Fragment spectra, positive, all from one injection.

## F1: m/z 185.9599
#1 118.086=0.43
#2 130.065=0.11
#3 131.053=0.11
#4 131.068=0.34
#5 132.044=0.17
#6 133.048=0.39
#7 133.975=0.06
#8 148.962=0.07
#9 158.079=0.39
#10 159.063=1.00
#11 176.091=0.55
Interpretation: No confident match or formula.

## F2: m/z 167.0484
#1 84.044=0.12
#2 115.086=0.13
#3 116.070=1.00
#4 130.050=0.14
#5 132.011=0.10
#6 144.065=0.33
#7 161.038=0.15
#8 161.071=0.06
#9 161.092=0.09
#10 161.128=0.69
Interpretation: Precursor loses H2O + NH3 to 132.011.

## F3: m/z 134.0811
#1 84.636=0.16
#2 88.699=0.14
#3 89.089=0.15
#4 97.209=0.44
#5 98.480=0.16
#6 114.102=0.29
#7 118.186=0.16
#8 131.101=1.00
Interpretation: Ion formula C5H12NO3+; adduct and structure open. Some main peaks are unassigned, so the spectrum may be mixed.

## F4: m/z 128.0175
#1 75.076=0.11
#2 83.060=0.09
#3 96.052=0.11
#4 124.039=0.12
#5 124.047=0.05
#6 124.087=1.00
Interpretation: Unknown.

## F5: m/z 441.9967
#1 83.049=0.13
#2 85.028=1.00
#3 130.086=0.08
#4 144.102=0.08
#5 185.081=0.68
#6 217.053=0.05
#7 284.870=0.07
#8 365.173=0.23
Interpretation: Fragments with one fitting formula: 130.086 C6H12NO2+, 85.028 C4H5O2+.

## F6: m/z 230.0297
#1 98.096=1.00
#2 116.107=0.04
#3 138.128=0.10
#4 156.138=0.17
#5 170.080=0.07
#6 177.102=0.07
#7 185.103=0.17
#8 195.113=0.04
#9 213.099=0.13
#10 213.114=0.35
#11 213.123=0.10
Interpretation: No confident match or formula.

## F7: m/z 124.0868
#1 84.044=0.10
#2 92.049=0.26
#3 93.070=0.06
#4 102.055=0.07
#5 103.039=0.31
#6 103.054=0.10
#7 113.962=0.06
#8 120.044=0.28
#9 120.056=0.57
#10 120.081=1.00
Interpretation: Best ion formula, uncertain: C6H10N3+. Some main peaks are unassigned, so the spectrum may be mixed.

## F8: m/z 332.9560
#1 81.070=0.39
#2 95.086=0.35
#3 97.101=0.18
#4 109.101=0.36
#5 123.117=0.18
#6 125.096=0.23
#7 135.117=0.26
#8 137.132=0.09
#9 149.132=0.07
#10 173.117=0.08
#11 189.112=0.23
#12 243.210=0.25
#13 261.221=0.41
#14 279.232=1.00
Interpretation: Fragments with one fitting formula: 123.117 C9H15+, 109.101 C8H13+, 97.101 C7H13+, 95.086 C7H11+, 81.070 C6H9+.

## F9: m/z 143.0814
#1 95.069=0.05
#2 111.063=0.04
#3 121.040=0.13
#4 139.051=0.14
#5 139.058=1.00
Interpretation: Likely formula C6H10N2O2 ([M+H]+, ion C6H11N2O2+). Some main peaks are unassigned, so the spectrum may be mixed.

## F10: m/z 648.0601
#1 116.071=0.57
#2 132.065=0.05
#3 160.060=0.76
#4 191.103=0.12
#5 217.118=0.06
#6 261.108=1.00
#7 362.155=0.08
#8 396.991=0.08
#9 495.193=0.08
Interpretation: Fragments with one fitting formula: 132.065 C5H10NO3+, 116.071 C5H10NO2+.

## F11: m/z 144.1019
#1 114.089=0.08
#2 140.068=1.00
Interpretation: Ion formula C7H14NO2+; adduct and structure open. Some main peaks are unassigned, so the spectrum may be mixed.

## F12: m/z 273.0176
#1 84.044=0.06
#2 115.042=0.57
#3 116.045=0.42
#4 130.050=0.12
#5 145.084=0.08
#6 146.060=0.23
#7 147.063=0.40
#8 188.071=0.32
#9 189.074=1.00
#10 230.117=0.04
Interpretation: Fragments with one fitting formula: 130.050 C5H8NO3+, 84.044 C4H6NO+.

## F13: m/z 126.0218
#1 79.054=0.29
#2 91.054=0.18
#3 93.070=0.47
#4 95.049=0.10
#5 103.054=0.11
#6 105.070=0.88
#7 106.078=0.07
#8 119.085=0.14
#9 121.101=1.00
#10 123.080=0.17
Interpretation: Fragments with one fitting formula: 91.054 C7H7+, 79.054 C6H7+. Commonly read as 91.054 (benzyl or tropylium), though other structures fit.

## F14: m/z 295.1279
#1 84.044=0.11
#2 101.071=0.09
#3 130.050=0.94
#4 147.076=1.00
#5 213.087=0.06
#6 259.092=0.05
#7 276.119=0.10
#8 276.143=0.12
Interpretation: Likely formula C14H18N2O5 ([M+H]+, ion C14H19N2O5+). Class: Carboxylic acids and derivatives. Estimated probability 0.74.
Assigned peaks: m/z 213.087 C9H13N2O4+ loss of C5H6O; m/z 147.076 C5H11N2O3+; m/z 130.050 C5H8NO3+; m/z 101.071 C4H9N2O+; m/z 84.044 C4H6NO+

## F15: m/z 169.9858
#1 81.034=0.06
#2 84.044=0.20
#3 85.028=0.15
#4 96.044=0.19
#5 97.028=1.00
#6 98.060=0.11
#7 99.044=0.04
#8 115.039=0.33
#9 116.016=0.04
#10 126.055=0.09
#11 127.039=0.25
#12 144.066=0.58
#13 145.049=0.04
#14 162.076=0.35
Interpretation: No annotation.

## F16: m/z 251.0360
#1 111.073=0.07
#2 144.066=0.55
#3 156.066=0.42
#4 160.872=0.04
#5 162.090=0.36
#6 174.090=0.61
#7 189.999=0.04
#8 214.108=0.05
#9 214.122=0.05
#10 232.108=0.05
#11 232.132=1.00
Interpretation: Fragments with one fitting formula: 156.066 C7H10NO3+, 144.066 C6H10NO3+.

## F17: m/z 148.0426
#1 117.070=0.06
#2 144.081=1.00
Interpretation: Unknown.

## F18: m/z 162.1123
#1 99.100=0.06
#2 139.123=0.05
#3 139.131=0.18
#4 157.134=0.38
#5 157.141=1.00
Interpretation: Best ion formula, uncertain: C7H16NO3+. Some main peaks are unassigned, so the spectrum may be mixed.

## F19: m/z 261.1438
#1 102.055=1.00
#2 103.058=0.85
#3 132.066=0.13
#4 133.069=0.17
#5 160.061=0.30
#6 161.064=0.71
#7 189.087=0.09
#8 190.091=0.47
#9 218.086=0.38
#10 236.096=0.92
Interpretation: Fragments with one fitting formula: 132.066 C5H10NO3+, 102.055 C4H8NO2+.

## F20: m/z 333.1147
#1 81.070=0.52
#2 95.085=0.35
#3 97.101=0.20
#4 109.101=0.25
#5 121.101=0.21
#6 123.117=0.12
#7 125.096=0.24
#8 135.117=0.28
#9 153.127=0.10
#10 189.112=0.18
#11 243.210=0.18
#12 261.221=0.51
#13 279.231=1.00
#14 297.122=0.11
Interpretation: Fragments with one fitting formula: 135.117 C10H15+, 123.117 C9H15+, 121.101 C9H13+, 109.101 C8H13+, 97.101 C7H13+, 95.085 C7H11+, 81.070 C6H9+.

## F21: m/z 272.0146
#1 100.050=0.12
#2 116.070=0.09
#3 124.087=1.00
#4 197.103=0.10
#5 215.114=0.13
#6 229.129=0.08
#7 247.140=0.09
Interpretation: Fragments with one fitting formula: 116.070 C5H10NO2+.

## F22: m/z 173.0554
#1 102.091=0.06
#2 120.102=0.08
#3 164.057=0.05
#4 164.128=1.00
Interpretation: No annotation.

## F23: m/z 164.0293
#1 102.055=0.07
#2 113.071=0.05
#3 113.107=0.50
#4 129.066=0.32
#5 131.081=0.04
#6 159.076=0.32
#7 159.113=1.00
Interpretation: No confident match or formula.

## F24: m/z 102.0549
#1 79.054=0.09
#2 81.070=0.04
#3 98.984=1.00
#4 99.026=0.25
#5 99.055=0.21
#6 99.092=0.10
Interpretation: Best ion formula, uncertain: C4H8NO2+. Some main peaks are unassigned, so the spectrum may be mixed.

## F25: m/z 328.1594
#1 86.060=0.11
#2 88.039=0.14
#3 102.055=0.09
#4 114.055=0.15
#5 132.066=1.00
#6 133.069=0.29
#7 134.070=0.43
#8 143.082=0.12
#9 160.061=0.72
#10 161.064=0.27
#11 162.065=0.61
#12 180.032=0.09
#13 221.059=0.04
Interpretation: Fragments with one fitting formula: 143.082 C6H11N2O2+, 132.066 C5H10NO3+, 114.055 C5H8NO2+, 102.055 C4H8NO2+, 88.039 C3H6NO2+, 86.060 C4H8NO+.

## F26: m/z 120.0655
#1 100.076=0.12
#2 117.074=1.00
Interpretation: Best ion formula, uncertain: C4H10NO3+. This ion alone may not settle the call. Some main peaks are unassigned, so the spectrum may be mixed.

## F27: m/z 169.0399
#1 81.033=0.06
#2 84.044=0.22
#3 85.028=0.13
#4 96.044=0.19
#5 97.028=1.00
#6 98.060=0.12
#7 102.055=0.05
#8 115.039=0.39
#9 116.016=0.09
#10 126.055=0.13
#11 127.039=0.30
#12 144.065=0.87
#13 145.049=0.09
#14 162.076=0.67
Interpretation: No annotation.

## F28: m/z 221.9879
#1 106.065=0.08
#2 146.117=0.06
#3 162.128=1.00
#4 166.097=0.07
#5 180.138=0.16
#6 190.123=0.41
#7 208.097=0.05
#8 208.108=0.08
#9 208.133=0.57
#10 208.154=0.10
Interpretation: Not annotated.

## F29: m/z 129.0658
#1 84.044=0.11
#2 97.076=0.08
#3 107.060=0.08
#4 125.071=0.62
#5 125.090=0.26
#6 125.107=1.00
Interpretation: Ion formula C5H9N2O2+; adduct and structure open. Some main peaks are unassigned, so the spectrum may be mixed.
